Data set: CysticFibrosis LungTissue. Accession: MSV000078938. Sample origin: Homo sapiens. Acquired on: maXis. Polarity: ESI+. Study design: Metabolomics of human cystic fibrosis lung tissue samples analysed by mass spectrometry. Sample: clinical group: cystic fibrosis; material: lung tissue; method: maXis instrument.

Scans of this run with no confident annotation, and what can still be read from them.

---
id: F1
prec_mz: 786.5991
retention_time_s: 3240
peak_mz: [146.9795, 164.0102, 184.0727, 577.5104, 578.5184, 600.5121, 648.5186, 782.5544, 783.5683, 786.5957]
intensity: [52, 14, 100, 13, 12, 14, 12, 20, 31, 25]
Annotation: Best ion formula, uncertain: C44H85NO8P+.
Assigned peaks: 164.0102 C4H7NO4P+; 578.5184 C36H68NO4+; 600.5121 C35H71NO4P+ loss of C9H14O4; 786.5957 precursor

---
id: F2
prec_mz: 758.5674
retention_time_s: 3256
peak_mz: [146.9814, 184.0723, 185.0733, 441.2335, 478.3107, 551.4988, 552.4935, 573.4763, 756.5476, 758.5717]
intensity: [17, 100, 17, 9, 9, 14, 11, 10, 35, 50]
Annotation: Likely formula C42H80NO8P ([M+H]+, ion C42H81NO8P+). Likely class: Glycerophospholipids.

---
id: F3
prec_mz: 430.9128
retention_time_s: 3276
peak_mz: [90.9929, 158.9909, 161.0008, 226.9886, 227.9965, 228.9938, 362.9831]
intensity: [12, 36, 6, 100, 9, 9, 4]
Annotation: Likely inorganic or metal-containing ion. This scan alone may not settle the call.

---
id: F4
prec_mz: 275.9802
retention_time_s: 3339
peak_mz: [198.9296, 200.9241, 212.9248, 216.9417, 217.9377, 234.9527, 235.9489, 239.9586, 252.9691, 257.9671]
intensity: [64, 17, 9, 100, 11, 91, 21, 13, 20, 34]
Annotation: Likely inorganic or metal-containing ion.

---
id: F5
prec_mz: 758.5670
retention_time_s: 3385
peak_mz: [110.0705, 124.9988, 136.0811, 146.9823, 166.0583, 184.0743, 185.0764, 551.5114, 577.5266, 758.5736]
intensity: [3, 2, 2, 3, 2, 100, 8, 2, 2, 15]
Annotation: Likely formula C42H80NO8P ([M+H]+, ion C42H81NO8P+). This scan alone may not settle the call.

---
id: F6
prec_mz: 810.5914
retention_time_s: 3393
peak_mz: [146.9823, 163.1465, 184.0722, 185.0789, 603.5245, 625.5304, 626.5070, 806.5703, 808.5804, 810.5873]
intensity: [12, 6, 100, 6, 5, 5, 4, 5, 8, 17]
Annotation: Likely formula C46H84NO8P ([M+H]+, ion C46H85NO8P+). This scan alone may not settle the call.
Assigned peaks: 163.1465 C12H19+; 185.0789 C9H13O4+

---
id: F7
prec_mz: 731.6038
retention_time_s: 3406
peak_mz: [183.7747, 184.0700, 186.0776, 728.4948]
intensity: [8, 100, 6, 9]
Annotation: The ion is C41H84N2O6P+.

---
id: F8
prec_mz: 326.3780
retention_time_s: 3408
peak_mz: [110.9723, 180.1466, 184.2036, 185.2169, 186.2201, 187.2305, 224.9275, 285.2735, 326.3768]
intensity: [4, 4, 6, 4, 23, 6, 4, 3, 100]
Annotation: [M]+ of C22H48N; a weak lead is Didecyl-dimethylammonium, CCCCCCCCCC[N+](C)(C)CCCCCCCCCC or something close to it.
